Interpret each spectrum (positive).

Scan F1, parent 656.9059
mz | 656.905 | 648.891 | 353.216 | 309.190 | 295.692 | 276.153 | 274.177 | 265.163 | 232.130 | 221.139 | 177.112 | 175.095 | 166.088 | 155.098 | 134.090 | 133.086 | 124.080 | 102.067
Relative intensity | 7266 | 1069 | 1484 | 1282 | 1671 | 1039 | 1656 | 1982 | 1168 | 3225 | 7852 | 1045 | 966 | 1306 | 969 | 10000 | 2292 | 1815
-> Unassigned. It comes off at 4.2 min.

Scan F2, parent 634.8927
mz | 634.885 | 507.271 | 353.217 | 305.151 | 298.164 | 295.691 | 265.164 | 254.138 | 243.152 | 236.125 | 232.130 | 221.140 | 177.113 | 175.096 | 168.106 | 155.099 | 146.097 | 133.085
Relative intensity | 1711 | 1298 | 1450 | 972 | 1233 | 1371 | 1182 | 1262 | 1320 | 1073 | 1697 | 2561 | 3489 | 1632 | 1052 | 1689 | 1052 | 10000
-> By mass alone: 146.097 C10H12N+. It comes off at 4.2 min.

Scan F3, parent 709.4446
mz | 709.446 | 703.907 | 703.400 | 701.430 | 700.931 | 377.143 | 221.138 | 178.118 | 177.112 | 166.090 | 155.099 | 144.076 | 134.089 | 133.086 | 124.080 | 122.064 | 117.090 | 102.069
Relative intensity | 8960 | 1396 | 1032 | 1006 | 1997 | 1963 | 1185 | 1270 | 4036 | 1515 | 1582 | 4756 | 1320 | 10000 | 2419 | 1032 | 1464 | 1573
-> By mass alone: 144.076 C5H10N3O2+. It comes off at 4.3 min.

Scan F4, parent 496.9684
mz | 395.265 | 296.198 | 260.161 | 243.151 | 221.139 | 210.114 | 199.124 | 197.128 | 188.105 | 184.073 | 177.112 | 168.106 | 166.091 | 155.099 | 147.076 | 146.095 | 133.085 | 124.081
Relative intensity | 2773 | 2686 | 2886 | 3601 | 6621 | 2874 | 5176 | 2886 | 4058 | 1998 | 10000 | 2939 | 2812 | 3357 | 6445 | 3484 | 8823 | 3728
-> Unknown. It comes off at 4.3 min.

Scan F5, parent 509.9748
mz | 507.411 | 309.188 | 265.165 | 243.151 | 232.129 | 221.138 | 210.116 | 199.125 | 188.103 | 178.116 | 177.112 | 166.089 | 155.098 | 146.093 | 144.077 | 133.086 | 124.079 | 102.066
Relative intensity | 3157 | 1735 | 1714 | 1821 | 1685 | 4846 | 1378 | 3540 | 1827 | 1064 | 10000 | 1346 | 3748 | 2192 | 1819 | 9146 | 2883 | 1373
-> By mass alone: 133.086 C6H13O3+. Commonly read as 133.086 (polyethylene glycol unit), though other structures fit. It comes off at 4.3 min.

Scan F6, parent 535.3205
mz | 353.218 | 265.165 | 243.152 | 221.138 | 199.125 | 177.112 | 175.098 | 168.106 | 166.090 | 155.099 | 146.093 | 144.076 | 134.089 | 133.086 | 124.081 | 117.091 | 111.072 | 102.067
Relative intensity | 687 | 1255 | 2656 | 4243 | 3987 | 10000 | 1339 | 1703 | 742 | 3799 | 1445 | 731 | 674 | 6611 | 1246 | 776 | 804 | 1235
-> By mass alone: 144.076 C5H10N3O2+, 133.086 C6H13O3+, 117.091 C6H13O2+. Commonly read as 133.086 (polyethylene glycol unit), though other structures fit. It comes off at 4.3 min.

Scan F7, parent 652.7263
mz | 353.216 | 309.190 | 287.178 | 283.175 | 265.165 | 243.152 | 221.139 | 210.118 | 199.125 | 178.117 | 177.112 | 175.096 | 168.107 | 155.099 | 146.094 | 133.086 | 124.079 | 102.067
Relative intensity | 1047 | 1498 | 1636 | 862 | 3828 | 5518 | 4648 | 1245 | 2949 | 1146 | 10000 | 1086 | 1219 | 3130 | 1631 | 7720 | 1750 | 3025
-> No annotation. It comes off at 4.5 min.

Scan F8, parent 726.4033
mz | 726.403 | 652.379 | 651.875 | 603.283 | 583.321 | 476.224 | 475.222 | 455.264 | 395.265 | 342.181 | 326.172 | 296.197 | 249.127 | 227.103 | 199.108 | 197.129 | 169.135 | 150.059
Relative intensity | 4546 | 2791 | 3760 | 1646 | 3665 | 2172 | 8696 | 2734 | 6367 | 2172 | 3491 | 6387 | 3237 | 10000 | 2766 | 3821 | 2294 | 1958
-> Unknown. It comes off at 4.5 min.

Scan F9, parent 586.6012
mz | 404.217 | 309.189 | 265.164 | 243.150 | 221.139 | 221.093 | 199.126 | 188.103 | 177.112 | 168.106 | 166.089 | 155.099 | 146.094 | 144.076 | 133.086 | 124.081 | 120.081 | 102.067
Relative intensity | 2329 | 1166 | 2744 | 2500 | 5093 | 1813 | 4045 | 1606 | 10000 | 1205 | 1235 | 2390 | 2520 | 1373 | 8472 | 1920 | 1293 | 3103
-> By mass alone: 144.076 C5H10N3O2+, 120.081 C8H10N+. It comes off at 4.5 min.

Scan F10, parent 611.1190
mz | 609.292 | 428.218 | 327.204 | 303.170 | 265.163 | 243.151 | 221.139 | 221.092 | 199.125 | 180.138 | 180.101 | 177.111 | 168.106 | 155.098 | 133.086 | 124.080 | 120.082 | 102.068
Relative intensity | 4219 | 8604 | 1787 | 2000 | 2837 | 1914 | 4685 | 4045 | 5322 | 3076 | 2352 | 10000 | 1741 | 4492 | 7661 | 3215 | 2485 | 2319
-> By mass alone: 133.086 C6H13O3+, 120.082 C8H10N+. Commonly read as 133.086 (polyethylene glycol unit), 120.082 (phenylalanine immonium), though other structures fit. It comes off at 4.6 min.

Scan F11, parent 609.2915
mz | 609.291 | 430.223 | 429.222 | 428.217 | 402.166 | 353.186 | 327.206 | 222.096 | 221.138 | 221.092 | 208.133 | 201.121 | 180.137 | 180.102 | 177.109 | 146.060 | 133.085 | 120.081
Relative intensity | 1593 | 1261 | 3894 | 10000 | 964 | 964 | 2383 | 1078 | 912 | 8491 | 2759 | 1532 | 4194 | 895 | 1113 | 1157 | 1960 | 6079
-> By mass alone: 120.081 C8H10N+. Commonly read as 120.081 (phenylalanine immonium), though other structures fit. It comes off at 4.6 min.

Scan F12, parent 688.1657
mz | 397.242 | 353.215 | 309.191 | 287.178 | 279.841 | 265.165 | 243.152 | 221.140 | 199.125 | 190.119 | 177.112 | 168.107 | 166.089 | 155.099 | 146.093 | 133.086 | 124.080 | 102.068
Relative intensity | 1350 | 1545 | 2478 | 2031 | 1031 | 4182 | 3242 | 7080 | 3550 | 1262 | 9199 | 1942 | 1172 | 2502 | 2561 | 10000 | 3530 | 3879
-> By mass alone: 133.086 C6H13O3+. Commonly read as 133.086 (polyethylene glycol unit), though other structures fit. It comes off at 4.6 min.

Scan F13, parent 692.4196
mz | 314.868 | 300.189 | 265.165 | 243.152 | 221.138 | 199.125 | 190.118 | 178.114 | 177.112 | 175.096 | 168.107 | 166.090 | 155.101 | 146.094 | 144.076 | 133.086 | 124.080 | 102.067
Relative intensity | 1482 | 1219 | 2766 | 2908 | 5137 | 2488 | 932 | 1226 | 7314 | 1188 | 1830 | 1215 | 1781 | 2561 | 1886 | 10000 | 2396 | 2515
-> By mass alone: 144.076 C5H10N3O2+. It comes off at 4.6 min.

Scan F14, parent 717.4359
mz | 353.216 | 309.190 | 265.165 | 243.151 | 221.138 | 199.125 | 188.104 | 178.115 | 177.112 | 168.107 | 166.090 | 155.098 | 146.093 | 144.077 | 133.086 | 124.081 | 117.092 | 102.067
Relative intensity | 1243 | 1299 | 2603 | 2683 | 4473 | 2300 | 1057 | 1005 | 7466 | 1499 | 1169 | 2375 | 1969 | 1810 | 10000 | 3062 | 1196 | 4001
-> By mass alone: 117.092 C6H13O2+. It comes off at 4.6 min.

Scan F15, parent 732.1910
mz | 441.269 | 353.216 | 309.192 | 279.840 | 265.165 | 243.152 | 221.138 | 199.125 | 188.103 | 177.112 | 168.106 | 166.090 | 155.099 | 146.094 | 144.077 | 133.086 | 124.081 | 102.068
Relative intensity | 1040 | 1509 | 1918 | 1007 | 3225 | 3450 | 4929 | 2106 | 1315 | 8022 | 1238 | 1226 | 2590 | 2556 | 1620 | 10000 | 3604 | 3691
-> Unassigned. It comes off at 4.7 min.

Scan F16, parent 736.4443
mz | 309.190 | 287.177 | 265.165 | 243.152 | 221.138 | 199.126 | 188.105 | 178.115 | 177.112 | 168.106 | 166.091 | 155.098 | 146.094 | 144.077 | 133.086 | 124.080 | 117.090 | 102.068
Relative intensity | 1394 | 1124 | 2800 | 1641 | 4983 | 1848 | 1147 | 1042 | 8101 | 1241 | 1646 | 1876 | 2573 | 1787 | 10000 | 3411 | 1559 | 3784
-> By mass alone: 133.086 C6H13O3+. Commonly read as 133.086 (polyethylene glycol unit), though other structures fit. It comes off at 4.7 min.

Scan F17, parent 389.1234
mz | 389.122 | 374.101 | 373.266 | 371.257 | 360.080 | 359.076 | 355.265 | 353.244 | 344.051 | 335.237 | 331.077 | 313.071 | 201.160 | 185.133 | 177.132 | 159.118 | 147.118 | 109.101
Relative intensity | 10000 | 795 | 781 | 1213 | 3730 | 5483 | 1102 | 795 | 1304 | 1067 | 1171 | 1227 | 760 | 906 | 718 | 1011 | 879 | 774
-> C20H21O8+; most likely C20H20O8 as [M+H]+. No structure assigned. It comes off at 4.9 min.

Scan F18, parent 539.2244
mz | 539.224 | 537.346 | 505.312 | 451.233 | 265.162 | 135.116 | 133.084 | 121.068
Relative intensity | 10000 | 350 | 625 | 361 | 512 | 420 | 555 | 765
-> Composition C28H36NaO9+; not identified further. Another ion of the same compound would help confirm this. It comes off at 5.0 min.

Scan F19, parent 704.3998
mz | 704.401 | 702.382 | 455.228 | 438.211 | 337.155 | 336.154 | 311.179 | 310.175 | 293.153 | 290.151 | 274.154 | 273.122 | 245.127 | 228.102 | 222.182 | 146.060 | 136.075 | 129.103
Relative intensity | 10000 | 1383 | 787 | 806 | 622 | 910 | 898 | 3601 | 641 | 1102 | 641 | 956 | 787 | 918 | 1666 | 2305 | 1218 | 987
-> By mass alone: 129.103 C6H13N2O+. It comes off at 5.1 min.

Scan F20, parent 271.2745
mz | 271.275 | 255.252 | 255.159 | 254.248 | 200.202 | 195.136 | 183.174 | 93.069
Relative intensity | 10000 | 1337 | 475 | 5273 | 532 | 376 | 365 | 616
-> [M+H]+ of C16H34N2O; a weak lead is putrescine-C12:0, CCCCCCCCCCCC(=O)NCCCCN or something close to it. A better scan would help confirm this. It comes off at 5.1 min.
Peak formulas, by exact mass: 271.275 = precursor; 254.248 = C16H32NO+ loss of NH3; 183.174 = C12H23O+ loss of C4H12N2
Chance of each structure for C16H34N2O [M+H]+: 0.11 putrescine-C12:0, CCCCCCCCCCCC(=O)NCCCCN; 0.07 4-amino-N-dodecylbutanamide, CCCCCCCCCCCCNC(=O)CCCN; 0.82 something else

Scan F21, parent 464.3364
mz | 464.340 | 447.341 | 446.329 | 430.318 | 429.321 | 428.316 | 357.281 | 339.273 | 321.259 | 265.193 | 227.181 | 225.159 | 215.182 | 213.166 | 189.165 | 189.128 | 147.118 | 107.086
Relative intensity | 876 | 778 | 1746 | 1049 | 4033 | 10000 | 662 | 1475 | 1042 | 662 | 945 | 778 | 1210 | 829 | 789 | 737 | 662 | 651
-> C27H46NO5+; most likely C27H45NO5 as [M+H]+. No structure assigned. Class: Steroids and steroid derivatives. A better scan would help confirm this. It comes off at 5.5 min.
Peak formulas, by exact mass: 464.340 = precursor; 446.329 = C27H44NO4+ loss of H2O; 428.316 = C27H42NO3+ loss of 2 H2O; 321.259 = C24H33+; 189.128 = C13H17O+; 147.118 = C11H15+; 107.086 = C8H11+

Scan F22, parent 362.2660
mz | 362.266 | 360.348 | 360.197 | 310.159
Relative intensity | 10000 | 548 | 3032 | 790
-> Best ion formula, uncertain: C20H37NNaO3+. Another ion of the same compound would help confirm this. It comes off at 5.7 min.

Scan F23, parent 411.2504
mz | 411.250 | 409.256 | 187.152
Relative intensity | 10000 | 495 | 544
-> Composition C24H36NaO4+; not identified further. Another ion of the same compound would help confirm this. It comes off at 5.7 min.

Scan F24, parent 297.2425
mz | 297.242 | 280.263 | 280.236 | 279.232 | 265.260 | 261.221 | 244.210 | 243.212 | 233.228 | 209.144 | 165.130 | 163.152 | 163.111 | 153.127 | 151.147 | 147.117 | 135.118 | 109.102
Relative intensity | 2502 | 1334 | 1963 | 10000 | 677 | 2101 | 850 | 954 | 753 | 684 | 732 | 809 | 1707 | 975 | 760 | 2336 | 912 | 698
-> C18H33O3+; most likely C18H32O3 as [M+H]+. No structure assigned. A better scan would help confirm this. It comes off at 5.9 min.
Peak formulas, by exact mass: 297.242 = precursor; 279.232 = C18H31O2+ loss of H2O; 261.221 = C18H29O+ loss of 2 H2O; 163.111 = C11H15O+; 153.127 = C10H17O+; 151.147 = C11H19+; 147.117 = C11H15+

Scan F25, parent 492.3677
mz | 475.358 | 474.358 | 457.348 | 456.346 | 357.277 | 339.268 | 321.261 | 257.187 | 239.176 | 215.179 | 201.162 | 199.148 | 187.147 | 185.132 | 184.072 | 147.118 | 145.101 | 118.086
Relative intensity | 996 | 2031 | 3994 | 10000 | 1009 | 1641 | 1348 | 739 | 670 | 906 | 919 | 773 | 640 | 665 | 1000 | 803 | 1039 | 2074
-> Best ion formula, uncertain: C29H50NO5+. A better scan would help confirm this. It comes off at 6.0 min.
Peak formulas, by exact mass: 474.358 = C29H48NO4+ loss of H2O; 456.346 = C29H46NO3+ loss of 2 H2O; 357.277 = C24H37O2+; 215.179 = C16H23+; 199.148 = C15H19+; 187.147 = C14H19+; 185.132 = C14H17+; 184.072 = C9H12O4+•; 145.101 = C11H13+; 118.086 = C5H12NO2+

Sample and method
Source: Homo sapiens
Mass spectrometer: maXis
Study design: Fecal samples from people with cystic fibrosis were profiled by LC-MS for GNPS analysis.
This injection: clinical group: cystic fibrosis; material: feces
Project: CF Fecal study
Keywords: cystic fibrosis, fecal
Repository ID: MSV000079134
